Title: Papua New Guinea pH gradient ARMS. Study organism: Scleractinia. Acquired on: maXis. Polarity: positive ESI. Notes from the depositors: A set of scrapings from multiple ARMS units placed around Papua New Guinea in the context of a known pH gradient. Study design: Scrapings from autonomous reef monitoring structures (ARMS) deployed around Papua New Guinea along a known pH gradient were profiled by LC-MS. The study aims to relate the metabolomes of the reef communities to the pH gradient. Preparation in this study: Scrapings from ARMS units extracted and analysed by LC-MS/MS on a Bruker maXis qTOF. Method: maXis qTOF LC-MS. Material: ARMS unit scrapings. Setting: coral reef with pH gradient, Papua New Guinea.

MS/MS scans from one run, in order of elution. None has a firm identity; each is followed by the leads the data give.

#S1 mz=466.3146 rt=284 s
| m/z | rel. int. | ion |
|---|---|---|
| 159.113 | 27 |  |
| 209.131 | 22 | C16H17+ |
| 213.162 | 28 | C16H21+ |
| 227.142 | 40 | C16H19O+ |
| 229.157 | 23 | C16H21O+ |
| 319.237 | 33 |  |
| 320.248 | 29 |  |
| 337.253 | 100 | C24H33O+ |
| 412.285 | 83 | C26H38NO3+ loss of 3 H2O |
| 413.286 | 36 |  |
Identity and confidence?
Likely glycocholic acid, CC(CCC(=O)NCC(=O)O)C1CCC2C3C(O)CC4CC(O)CCC4(C)C3CC(O)C12C (C26H43NO6, [M+H]+). Class: Steroids and steroid derivatives. Estimated probability 0.84.
Ranked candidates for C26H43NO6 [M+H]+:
  glycocholic acid, CC(CCC(=O)NCC(=O)O)C1CCC2C3C(O)CC4CC(O)CCC4(C)C3CC(O)C12C (84%)
  none of these (16%)

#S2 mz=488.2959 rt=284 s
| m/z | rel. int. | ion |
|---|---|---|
| 123.078 | 5 |  |
| 140.077 | 5 |  |
| 187.074 | 6 |  |
| 237.160 | 5 |  |
| 302.138 | 7 | C15H21NNaO4+ |
| 413.261 | 16 | C24H38NaO4+ loss of C2H5NO2 |
| 421.068 | 5 |  |
| 470.289 | 8 | C26H41NNaO5+ loss of H2O |
| 471.290 | 6 |  |
| 488.299 | 100 | C26H43NNaO6+ precursor |
What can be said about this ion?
[M+Na]+ of C26H43NO6; a weak lead is glycocholic acid, CC(CCC(=O)NCC(=O)O)C1CCC2C3C(O)CC4CC(O)CCC4(C)C3CC(O)C12C or something close to it. A better scan would help confirm this. Estimated probability 0.59.
Ranked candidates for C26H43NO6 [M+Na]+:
  glycocholic acid, CC(CCC(=O)NCC(=O)O)C1CCC2C3C(O)CC4CC(O)CCC4(C)C3CC(O)C12C (7%)
  CC(CCC(=O)O)C1CCC2C3C(O)CC4CC(OC(=O)CN)CCC4(C)C3CC(O)C12C (5%)
  CC(CCC(=O)NCC(=O)O)C1CCC2C3CC(O)C4CC(O)CCC4(C)C3CC(O)C12C (4%)
  glycohyocholic acid, CC(CCC(=O)NCC(=O)O)C1CCC2C3C(O)C(O)C4CC(O)CCC4(C)C3CCC12C (3%)
  none of these (81%)

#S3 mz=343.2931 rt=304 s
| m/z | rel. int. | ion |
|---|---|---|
| 111.044 | 9 | C6H7O2+ |
| 117.075 | 11 |  |
| 123.118 | 9 | C9H15+ |
| 145.062 | 9 | C5H9N2O3+ |
| 174.110 | 9 |  |
| 175.033 | 9 |  |
| 183.178 | 24 |  |
| 213.039 | 9 |  |
| 240.231 | 100 | C15H30NO+ |
| 241.236 | 24 |  |
What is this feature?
Tentative composition C19H39N2O3+. Estimated probability 0.90.

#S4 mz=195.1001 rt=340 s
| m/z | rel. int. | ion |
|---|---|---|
| 93.062 | 12 |  |
| 95.050 | 29 | C6H7O+ |
| 97.970 | 13 |  |
| 105.071 | 17 | C8H9+ loss of C3H6O3 |
| 110.974 | 14 |  |
| 121.028 | 100 | C7H5O2+ loss of C4H10O |
| 121.064 | 14 | C8H9O+ loss of C3H6O2 |
| 122.035 | 13 |  |
| 123.987 | 20 |  |
| 176.061 | 11 |  |
Annotation?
Tentative composition C11H15O3+. Estimated probability 0.79.
Ranked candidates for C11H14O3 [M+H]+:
  Butyl paraben, CCCCOC(=O)c1ccc(O)cc1 (15%)
  none of these (85%)

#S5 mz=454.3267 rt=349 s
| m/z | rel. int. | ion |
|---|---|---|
| 104.107 | 100 | C5H14NO+ |
| 109.101 | 8 | C8H13+ |
| 125.000 | 33 | C2H6O4P+ |
| 137.133 | 9 | C10H17+ |
| 169.049 | 7 |  |
| 184.071 | 64 | C5H15NO4P+ |
| 243.023 | 8 |  |
| 250.067 | 7 |  |
| 364.874 | 8 |  |
| 454.321 | 13 |  |
Which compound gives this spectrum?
Tentative composition C22H49NO6P+. Estimated probability 0.88.

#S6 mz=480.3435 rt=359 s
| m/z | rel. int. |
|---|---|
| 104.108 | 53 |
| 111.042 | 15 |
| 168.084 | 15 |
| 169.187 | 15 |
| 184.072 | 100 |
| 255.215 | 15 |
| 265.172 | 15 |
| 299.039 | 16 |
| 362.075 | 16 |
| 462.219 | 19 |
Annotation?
Tentative composition C24H51NO6P+.

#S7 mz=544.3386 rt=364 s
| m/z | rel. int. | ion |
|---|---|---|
| 104.107 | 29 | C5H14NO+ |
| 119.084 | 6 | C9H11+ |
| 166.059 | 7 |  |
| 184.072 | 100 | C5H15NO4P+ |
| 301.998 | 4 |  |
| 361.269 | 4 |  |
| 363.701 | 5 |  |
| 483.253 | 6 |  |
| 526.336 | 6 |  |
| 544.336 | 13 | C28H51NO7P+ precursor |
Best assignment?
Likely formula C28H50NO7P ([M+H]+, ion C28H51NO7P+). Class: Glycerophospholipids. Estimated probability 0.83.

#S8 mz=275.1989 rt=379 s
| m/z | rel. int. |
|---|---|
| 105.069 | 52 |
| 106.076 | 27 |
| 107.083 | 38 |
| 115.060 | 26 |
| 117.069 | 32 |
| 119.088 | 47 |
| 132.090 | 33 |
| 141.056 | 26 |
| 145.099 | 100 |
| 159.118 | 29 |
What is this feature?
Tentative composition C18H27O2+. Some main peaks are unassigned, so the spectrum may be mixed.

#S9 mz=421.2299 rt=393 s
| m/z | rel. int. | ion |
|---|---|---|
| 85.096 | 13 |  |
| 137.094 | 14 |  |
| 146.980 | 100 | C2H5NaO4P+ |
| 203.045 | 33 |  |
| 221.054 | 30 | C6H15NaO5P+ |
| 321.143 | 98 | C12H27NaO6P+ |
| 333.170 | 19 |  |
| 351.180 | 29 |  |
| 352.189 | 14 |  |
| 421.233 | 31 | C18H39NaO7P+ precursor |
What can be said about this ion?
[M+Na]+ of C18H39O7P; best candidate, uncertain: Tri(butoxyethyl)phosphate, CCCCOCCOP(=O)(OCCOCCCC)OCCOCCCC. Estimated probability 0.61.
Ranked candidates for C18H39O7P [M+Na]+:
  Tri(butoxyethyl)phosphate, CCCCOCCOP(=O)(OCCOCCCC)OCCOCCCC (68%)
  none of these (32%)

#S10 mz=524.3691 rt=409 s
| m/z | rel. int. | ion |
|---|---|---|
| 104.108 | 26 | C5H14NO+ |
| 124.997 | 18 |  |
| 184.072 | 100 | C5H15NO4P+ |
| 258.107 | 19 |  |
| 289.151 | 12 |  |
| 382.239 | 12 |  |
| 506.324 | 18 |  |
| 506.357 | 24 | C26H53NO6P+ loss of H2O |
| 507.316 | 22 |  |
| 522.412 | 17 |  |
What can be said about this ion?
Tentative composition C26H55NO7P+. Estimated probability 0.88.

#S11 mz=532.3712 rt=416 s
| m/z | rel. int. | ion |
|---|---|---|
| 104.106 | 32 | C5H14NO+ |
| 105.111 | 5 |  |
| 146.979 | 12 |  |
| 168.080 | 9 |  |
| 214.968 | 7 |  |
| 252.141 | 9 |  |
| 299.011 | 6 |  |
| 473.301 | 100 | C23H47NaO6P+ loss of C3H9N |
| 474.300 | 28 |  |
| 475.305 | 9 |  |
Identity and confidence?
A weak lead: LPC O-18:0, C26H56NO6P, [M+Na]+. Estimated probability 0.58.

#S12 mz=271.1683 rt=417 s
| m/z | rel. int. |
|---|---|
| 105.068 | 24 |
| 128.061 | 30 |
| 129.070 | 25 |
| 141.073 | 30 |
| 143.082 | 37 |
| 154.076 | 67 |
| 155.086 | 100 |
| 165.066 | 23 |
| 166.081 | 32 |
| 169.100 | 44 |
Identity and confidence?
Likely formula C18H22O2 ([M+H]+, ion C18H23O2+). Some main peaks are unassigned, so the spectrum may be mixed.

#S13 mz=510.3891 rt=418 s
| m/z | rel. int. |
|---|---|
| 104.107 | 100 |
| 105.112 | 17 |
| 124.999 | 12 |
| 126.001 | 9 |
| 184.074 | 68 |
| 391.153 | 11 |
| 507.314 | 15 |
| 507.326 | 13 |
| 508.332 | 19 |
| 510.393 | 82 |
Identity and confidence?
Composition C26H57NO6P+; not identified further.

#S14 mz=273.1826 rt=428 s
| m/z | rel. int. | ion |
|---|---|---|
| 105.070 | 63 | C8H9+ |
| 117.070 | 86 | C9H9+ |
| 128.063 | 42 |  |
| 129.068 | 100 | C10H9+ |
| 131.084 | 53 | C10H11+ |
| 143.085 | 39 | C11H11+ |
| 145.103 | 42 | C11H13+ |
| 157.100 | 92 | C12H13+ |
| 159.114 | 42 |  |
| 185.134 | 45 |  |
Which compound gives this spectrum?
Tentative composition C18H25O2+. Estimated probability 0.58.

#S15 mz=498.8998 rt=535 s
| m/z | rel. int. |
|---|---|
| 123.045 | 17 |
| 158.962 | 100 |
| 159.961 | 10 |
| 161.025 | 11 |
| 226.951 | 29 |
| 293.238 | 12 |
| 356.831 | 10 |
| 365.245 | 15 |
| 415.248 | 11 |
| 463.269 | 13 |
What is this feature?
Reads as inorganic or metal-containing ion. A better scan would help confirm this. Estimated probability 0.78.

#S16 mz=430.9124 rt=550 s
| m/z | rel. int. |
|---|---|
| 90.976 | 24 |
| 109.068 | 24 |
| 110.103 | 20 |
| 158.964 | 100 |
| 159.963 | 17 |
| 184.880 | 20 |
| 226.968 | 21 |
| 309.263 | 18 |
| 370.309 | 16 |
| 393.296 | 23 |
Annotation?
Reads as inorganic or metal-containing ion. A better scan would help confirm this. Estimated probability 0.75.

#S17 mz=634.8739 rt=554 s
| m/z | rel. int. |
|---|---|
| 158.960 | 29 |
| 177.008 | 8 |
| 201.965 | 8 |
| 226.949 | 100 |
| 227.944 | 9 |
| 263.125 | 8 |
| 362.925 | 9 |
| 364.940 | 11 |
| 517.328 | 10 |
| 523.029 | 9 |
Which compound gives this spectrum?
Reads as inorganic or metal-containing ion. A better scan would help confirm this. Estimated probability 0.75.

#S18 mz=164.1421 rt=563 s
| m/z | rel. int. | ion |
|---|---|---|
| 91.056 | 16 | C7H7+ loss of C4H11N |
| 107.074 | 19 |  |
| 120.081 | 67 | C8H10N+ loss of C3H8 |
| 121.088 | 16 |  |
| 134.097 | 84 | C9H12N+ loss of C2H6 |
| 135.105 | 100 |  |
| 136.109 | 17 |  |
| 148.114 | 38 |  |
| 149.122 | 25 |  |
| 164.145 | 21 | C11H18N+ precursor |
What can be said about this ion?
Likely formula C11H17N ([M+H]+, ion C11H18N+). Estimated probability 0.89.

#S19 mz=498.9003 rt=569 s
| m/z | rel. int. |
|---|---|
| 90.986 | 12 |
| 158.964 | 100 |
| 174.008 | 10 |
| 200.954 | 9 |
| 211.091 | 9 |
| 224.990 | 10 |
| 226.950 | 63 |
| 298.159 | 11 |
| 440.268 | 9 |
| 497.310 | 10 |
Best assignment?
Reads as inorganic or metal-containing ion. A better scan would help confirm this. Estimated probability 0.78.

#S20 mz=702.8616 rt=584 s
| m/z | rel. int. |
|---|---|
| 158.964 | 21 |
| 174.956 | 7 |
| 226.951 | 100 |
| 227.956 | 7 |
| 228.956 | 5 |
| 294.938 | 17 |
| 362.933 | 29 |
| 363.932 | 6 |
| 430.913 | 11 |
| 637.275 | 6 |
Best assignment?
Likely salt cluster ion: C7H14O21P2Na9+. A better scan would help confirm this. Estimated probability 0.80.

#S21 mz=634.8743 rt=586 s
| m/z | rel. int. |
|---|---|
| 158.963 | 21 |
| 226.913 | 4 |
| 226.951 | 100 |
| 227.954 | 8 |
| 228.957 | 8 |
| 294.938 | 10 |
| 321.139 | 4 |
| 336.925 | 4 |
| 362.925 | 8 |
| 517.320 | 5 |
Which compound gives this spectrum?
Reads as inorganic or metal-containing ion. Estimated probability 0.80.

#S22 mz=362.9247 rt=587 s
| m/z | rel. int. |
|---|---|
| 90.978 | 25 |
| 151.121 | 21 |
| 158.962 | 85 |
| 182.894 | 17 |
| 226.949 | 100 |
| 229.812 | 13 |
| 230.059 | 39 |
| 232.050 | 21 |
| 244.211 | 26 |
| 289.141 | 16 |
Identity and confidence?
Reads as inorganic or metal-containing ion. Estimated probability 0.80.

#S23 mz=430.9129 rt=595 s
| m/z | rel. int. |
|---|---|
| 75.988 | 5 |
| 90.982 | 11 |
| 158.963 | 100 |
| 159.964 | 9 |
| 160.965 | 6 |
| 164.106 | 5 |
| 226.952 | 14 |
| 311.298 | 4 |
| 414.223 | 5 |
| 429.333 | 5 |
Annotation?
Likely salt cluster ion: C6O6F9Na4+. Estimated probability 0.89.

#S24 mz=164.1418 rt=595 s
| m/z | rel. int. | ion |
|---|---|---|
| 93.072 | 12 |  |
| 106.066 | 17 | C7H8N+ loss of C4H10 |
| 120.081 | 14 | C8H10N+ loss of C3H8 |
| 121.085 | 24 |  |
| 134.097 | 68 | C9H12N+ loss of C2H6 |
| 134.130 | 14 |  |
| 135.104 | 100 |  |
| 148.118 | 15 |  |
| 149.120 | 27 |  |
| 164.144 | 34 | C11H18N+ precursor |
Best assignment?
Likely formula C11H17N ([M+H]+, ion C11H18N+). Estimated probability 0.88.

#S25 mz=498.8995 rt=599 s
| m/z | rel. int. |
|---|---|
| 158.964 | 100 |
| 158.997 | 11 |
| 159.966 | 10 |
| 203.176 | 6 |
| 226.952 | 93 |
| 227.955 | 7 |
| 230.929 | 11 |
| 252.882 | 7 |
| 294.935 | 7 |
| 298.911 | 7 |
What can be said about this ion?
Reads as inorganic or metal-containing ion. Estimated probability 0.80.

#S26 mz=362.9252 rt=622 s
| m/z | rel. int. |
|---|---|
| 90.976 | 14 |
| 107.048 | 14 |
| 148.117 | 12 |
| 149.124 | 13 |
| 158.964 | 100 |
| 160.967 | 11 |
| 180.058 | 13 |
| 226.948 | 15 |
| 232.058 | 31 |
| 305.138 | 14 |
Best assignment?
Reads as inorganic or metal-containing ion. A better scan would help confirm this. Estimated probability 0.75.

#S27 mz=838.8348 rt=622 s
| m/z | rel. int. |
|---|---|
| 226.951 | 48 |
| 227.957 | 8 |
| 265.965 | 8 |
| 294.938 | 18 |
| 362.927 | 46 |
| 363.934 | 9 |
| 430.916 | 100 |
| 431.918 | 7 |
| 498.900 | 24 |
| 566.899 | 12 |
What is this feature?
Likely salt cluster ion: C12H12O24Na13+. A better scan would help confirm this. Estimated probability 0.69.

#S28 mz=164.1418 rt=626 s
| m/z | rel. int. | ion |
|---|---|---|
| 120.080 | 12 | C8H10N+ loss of C3H8 |
| 121.089 | 9 |  |
| 134.097 | 57 | C9H12N+ loss of C2H6 |
| 135.035 | 10 |  |
| 135.102 | 100 |  |
| 136.110 | 14 | C9H14N+ loss of C2H4 |
| 146.097 | 10 |  |
| 148.110 | 32 |  |
| 149.120 | 28 |  |
| 164.143 | 19 | C11H18N+ precursor |
What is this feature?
Likely formula C11H17N ([M+H]+, ion C11H18N+). Estimated probability 0.88.

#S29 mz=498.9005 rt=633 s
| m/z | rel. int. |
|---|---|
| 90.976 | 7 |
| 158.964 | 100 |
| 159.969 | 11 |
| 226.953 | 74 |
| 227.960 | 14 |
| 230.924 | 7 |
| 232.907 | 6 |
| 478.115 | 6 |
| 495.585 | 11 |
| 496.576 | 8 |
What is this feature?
Reads as inorganic or metal-containing ion. Estimated probability 0.80.

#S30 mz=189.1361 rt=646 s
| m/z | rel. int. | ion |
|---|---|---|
| 115.057 | 14 |  |
| 120.082 | 18 | C8H10N+ loss of C4H7N |
| 134.095 | 100 | C9H12N+ loss of C3H5N |
| 135.101 | 22 |  |
| 149.118 | 56 |  |
| 159.092 | 14 | C10H11N2+ loss of C2H6 |
| 160.092 | 14 |  |
| 173.107 | 14 | C11H13N2+ loss of CH4 |
| 175.084 | 18 |  |
| 175.126 | 18 |  |
What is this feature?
Likely formula C12H16N2 ([M+H]+, ion C12H17N2+). Estimated probability 0.84.

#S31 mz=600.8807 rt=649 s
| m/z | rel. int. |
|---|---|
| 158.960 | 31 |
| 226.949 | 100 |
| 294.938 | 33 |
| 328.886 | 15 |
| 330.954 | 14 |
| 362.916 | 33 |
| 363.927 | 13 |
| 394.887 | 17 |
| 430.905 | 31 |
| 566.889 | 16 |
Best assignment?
Reads as inorganic or metal-containing ion. A better scan would help confirm this. Estimated probability 0.78.

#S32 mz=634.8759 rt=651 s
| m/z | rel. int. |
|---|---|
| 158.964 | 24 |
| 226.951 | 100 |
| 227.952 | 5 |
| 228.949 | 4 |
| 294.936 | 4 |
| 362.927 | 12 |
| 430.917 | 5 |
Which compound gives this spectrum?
Reads as inorganic or metal-containing ion. Estimated probability 0.80.

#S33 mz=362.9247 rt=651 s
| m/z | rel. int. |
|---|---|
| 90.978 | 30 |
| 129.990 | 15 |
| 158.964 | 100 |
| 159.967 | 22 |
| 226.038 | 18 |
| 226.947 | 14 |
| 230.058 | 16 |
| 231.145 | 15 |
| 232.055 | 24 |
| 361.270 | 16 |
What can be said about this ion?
Reads as inorganic or metal-containing ion. A better scan would help confirm this. Estimated probability 0.72.

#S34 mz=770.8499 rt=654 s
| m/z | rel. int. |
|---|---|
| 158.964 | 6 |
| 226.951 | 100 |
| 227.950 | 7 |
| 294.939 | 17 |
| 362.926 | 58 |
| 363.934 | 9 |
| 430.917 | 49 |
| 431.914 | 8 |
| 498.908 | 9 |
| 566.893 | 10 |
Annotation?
Likely salt cluster ion: C11H7O18F6Na10+. Estimated probability 0.90.
